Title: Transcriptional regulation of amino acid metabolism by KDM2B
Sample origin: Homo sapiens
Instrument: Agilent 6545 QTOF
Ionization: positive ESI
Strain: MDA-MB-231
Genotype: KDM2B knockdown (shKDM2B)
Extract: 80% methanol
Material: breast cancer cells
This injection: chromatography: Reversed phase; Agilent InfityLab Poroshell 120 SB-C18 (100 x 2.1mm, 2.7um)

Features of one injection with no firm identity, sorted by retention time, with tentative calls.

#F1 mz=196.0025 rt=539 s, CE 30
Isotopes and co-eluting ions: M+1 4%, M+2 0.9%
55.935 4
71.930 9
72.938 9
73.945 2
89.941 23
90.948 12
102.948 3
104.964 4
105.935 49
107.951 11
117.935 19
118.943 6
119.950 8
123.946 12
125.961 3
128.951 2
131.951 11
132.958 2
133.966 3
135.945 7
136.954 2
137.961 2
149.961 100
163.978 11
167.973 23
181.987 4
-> Likely inorganic or metal-containing ion.

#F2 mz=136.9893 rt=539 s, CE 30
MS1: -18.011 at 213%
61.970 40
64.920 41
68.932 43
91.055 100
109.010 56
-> Probably not a sample metabolite as such: iron adduct ion, FeC2H9O3+. This scan alone may not settle the call.

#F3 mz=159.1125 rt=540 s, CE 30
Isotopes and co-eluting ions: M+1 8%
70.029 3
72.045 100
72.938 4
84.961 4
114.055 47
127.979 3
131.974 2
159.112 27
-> Tentatively N,N-dimethylmorpholine-4-carboxamide, CN(C)C(=O)N1CCOCC1 (C7H14N2O2, [M+H]+).
Peak assignments: m/z 72.045 C3H6NO+ loss of C4H9NO; m/z 114.055 C5H8NO2+ loss of C2H7N; m/z 159.112 C7H15N2O2+ (precursor)
Chance of each structure for C7H14N2O2 [M+H]+: 55% N,N-dimethylmorpholine-4-carboxamide, CN(C)C(=O)N1CCOCC1; 45% other

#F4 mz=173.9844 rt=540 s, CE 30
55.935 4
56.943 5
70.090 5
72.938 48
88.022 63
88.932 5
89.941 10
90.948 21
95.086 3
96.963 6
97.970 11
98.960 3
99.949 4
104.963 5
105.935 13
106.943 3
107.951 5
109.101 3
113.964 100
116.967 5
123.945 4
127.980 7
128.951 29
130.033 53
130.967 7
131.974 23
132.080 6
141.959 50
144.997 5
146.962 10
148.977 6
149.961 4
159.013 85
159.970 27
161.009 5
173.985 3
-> Likely inorganic or metal-containing ion.

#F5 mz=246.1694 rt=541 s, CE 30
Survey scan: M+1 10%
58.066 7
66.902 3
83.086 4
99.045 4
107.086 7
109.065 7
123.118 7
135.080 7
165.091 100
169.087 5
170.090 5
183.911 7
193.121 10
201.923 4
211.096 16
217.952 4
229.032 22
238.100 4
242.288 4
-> Ion formula probably C12H24NO4+.
Peak assignments: m/z 99.045 C5H7O2+; m/z 107.086 C8H11+; m/z 109.065 C7H9O+; m/z 123.118 C9H15+; m/z 135.080 C9H11O+; m/z 165.091 C10H13O2+ loss of C2H11NO2; m/z 169.087 C9H13O3+ loss of C3H11NO

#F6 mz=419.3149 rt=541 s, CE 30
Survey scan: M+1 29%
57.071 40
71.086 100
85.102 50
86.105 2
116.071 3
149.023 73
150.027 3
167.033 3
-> By mass alone: 85.102 C6H13+, 71.086 C5H11+.

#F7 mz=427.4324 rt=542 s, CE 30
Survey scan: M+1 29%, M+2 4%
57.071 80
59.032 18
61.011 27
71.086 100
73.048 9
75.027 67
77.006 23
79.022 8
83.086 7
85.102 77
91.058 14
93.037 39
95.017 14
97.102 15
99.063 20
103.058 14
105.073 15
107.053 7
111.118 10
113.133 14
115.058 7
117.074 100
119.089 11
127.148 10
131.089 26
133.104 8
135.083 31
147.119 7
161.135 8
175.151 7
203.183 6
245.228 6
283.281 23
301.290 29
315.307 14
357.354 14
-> By mass alone: 113.133 C8H17+, 111.118 C8H15+, 97.102 C7H13+, 85.102 C6H13+, 83.086 C6H11+, 71.086 C5H11+.

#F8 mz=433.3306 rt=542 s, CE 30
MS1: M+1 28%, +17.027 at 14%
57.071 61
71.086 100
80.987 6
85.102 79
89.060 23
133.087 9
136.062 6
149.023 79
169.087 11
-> Ion C27H45O4+, likely [M+H]+ of C27H44O4; structure open.
Peak assignments: m/z 57.071 C4H9+; m/z 71.086 C5H11+; m/z 85.102 C6H13+; m/z 149.023 C8H5O3+; m/z 169.087 C9H13O3+
Chance of each structure for C27H44O4 [M+H]+: 14% CC(C)CCCCCCCOC(=O)c1ccccc1C(=O)OCCCCCCC(C)C; 9% 2-O-decyl 1-O-nonyl benzene-1,2-dicarboxylate, CCCCCCCCCCOC(=O)c1ccccc1C(=O)OCCCCCCCCC; 77% other

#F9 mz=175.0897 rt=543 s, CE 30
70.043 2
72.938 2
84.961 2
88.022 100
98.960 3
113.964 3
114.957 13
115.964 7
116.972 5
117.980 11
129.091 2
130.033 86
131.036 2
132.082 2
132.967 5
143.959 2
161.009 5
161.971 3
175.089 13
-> Ion C7H15N2OS+, likely [M+H]+ of C7H14N2OS; structure open.
Peak assignments: m/z 88.022 C3H6NS+ loss of C4H9NO; m/z 130.033 C5H8NOS+ loss of C2H7N; m/z 175.089 C7H15N2OS+ (precursor)
Chance of each structure for C7H14N2OS [M+H]+: 37% N,N-dimethylmorpholine-4-carbothioamide, CN(C)C(=S)N1CCOCC1; 63% other

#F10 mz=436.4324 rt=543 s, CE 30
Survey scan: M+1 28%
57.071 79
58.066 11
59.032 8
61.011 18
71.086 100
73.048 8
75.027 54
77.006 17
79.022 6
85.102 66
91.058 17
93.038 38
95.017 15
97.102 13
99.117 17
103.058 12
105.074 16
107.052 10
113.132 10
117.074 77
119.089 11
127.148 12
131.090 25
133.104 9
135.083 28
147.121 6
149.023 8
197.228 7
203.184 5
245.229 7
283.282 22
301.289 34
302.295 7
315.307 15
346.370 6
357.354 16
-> By mass alone: 99.117 C7H15+, 97.102 C7H13+, 85.102 C6H13+, 71.086 C5H11+.

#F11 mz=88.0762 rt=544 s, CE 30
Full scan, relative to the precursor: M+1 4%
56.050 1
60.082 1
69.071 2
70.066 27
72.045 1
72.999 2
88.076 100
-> Precursor loses H2O to 70.066.

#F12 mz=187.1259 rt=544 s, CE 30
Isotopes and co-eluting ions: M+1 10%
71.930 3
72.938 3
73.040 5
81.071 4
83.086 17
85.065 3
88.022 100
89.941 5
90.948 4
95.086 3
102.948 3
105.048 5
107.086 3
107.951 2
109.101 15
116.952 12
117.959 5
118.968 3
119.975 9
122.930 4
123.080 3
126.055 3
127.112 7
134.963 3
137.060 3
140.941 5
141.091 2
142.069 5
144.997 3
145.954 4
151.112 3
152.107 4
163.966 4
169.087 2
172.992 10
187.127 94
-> Tentatively 3-cyclohexyl-1,1-dimethylthiourea, CN(C)C(=S)NC1CCCCC1 (C9H18N2S, [M+H]+).
Peak assignments: m/z 81.071 C6H9+; m/z 83.086 C6H11+; m/z 88.022 C3H6NS+ loss of C6H13N; m/z 105.048 C3H9N2S+ loss of C6H10; m/z 109.101 C8H13+ loss of CH6N2S; m/z 142.069 C7H12NS+ loss of C2H7N; m/z 187.127 C9H19N2S+ (precursor)
Chance of each structure for C9H18N2S [M+H]+: 59% 3-cyclohexyl-1,1-dimethylthiourea, CN(C)C(=S)NC1CCCCC1; 41% other

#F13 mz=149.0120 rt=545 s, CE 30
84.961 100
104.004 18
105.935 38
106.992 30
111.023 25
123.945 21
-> Likely inorganic or metal-containing ion. This scan alone may not settle the call.

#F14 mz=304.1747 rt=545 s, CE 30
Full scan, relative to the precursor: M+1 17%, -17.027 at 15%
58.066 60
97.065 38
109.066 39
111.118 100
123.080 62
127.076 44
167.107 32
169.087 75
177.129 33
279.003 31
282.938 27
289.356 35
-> Ion formula probably C14H26NO6+.
Peak assignments: m/z 58.066 C3H8N+; m/z 97.065 C6H9O+; m/z 109.066 C7H9O+; m/z 111.118 C8H15+; m/z 123.080 C8H11O+; m/z 127.076 C7H11O2+; m/z 167.107 C10H15O2+; m/z 169.087 C9H13O3+; m/z 177.129 C12H17O+
Chance of each structure: 13% C=CCOC1OC(C)C2OC(C)(C)OC2C1OC(C)=O as [M+NH4]+; 10% CC(=O)OC1C(C)COC(COCCCN)C1OC(C)=O as [M+H]+; 8% CC(=O)OC1CCCCC2(O)C1OC1OC(C)(C)OC12 as [M+NH4]+; 69% other

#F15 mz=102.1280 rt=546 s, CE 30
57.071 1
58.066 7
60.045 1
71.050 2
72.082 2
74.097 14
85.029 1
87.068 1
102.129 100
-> [M+H]+ of C6H15N, probably Triethylamine, CCN(CC)CC. Class: Organonitrogen compounds.
Peak assignments: m/z 57.071 C4H9+ loss of C2H7N; m/z 58.066 C3H8N+ loss of C3H8; m/z 72.082 C4H10N+ loss of C2H6; m/z 74.097 C4H12N+ loss of C2H4; m/z 102.129 C6H16N+ (precursor)
Chance of each structure for C6H15N [M+H]+: 76% Triethylamine, CCN(CC)CC; 24% other

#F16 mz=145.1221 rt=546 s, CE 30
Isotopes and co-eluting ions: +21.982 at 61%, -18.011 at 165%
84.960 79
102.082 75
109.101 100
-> Ion C8H17O2+, likely [M+H]+ of C8H16O2; structure open.
